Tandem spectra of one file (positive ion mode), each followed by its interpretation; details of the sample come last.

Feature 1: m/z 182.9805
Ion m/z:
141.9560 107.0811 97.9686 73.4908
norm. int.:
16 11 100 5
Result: Likely inorganic or metal-containing ion. This scan alone may not settle the call. Confidence 0.78. tR 185 s.

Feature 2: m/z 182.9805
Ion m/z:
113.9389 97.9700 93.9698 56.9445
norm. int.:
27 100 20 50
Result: Likely inorganic or metal-containing ion. This scan alone may not settle the call. Confidence 0.78. tR 223 s.

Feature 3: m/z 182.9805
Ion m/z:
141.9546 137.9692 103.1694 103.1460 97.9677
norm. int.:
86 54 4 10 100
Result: Likely inorganic or metal-containing ion. This scan alone may not settle the call. Confidence 0.78. tR 250 s.

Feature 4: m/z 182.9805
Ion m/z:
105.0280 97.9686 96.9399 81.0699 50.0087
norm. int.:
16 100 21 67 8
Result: Likely inorganic or metal-containing ion. This scan alone may not settle the call. Confidence 0.76. tR 264 s.

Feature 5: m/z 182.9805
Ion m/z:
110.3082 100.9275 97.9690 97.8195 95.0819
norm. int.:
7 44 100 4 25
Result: Likely inorganic or metal-containing ion. This scan alone may not settle the call. Confidence 0.78. tR 288 s.

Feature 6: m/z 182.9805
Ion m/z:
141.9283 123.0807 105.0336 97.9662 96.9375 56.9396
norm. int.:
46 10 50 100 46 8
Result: Likely inorganic or metal-containing ion. This scan alone may not settle the call. Confidence 0.78. tR 293 s.

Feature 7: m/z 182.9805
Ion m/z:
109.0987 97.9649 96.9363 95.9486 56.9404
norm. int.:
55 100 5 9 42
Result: Likely inorganic or metal-containing ion. Confidence 0.80. tR 353 s.

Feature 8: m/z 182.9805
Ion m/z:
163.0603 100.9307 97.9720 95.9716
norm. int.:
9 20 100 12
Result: Likely inorganic or metal-containing ion. This scan alone may not settle the call. Confidence 0.74. tR 477 s.

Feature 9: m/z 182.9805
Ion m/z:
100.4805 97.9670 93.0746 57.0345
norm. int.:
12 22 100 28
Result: Likely inorganic or metal-containing ion. This scan alone may not settle the call. Confidence 0.77. tR 563 s.

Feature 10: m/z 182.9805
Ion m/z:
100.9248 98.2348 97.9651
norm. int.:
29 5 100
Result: Likely inorganic or metal-containing ion. Confidence 0.80. tR 595 s.

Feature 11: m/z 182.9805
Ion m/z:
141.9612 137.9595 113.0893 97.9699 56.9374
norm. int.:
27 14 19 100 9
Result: Likely inorganic or metal-containing ion. This scan alone may not settle the call. Confidence 0.78. tR 601 s.

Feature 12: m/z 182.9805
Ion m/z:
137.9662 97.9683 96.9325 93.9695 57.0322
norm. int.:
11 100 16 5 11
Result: Likely inorganic or metal-containing ion. Confidence 0.80. tR 627 s.

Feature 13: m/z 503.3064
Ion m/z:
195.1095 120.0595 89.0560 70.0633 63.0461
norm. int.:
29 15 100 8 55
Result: Ion formula C22H47O12+; adduct and structure open. This scan alone may not settle the call. Some main peaks are unassigned, so the spectrum may be mixed. tR 722 s.

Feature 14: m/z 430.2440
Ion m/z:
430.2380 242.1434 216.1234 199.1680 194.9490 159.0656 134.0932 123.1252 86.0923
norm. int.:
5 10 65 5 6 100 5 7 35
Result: [M+H]+ of C21H35NO8, probably COC(=O)CCC(=O)OCCN1C(C)(C)CC(OC(=O)CCC(=O)OC)CC1(C)C. This scan alone may not settle the call. Confidence 0.73. tR 775 s.
Ranked candidates for C21H35NO8 [M+H]+: 0.73 COC(=O)CCC(=O)OCCN1C(C)(C)CC(OC(=O)CCC(=O)OC)CC1(C)C | 0.27 not listed
Assigned peaks: 159.0656 C7H11O4+ | 199.1680 C12H23O2+ | 216.1234 C10H18NO4+ | 430.2380 precursor

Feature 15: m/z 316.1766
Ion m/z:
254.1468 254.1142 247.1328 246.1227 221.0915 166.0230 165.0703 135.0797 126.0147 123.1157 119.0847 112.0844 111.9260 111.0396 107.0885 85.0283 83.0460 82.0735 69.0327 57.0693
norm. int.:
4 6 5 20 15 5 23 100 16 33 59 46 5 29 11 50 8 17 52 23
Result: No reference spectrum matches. Candidate ion formulas, none certain: C15H26NO6+ 0.58. If C15H26NO6+: assigned ions: 165.0703 C13H9+, 135.0797 C9H11O+, 123.1157 C9H15+, 119.0847 C9H11+, 85.0283 C4H5O2+, 69.0327 C4H5O+, 57.0693 C4H9+. tR 783 s.

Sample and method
Organism or sample type: Nocardia sp.
MS platform: 6530A Q-TOF LC/MS
Latitude and longitude as deposited: 26.59 N, 102.03 W
Strain: CC227C
Project: Mexican Actinobacterial Isolates
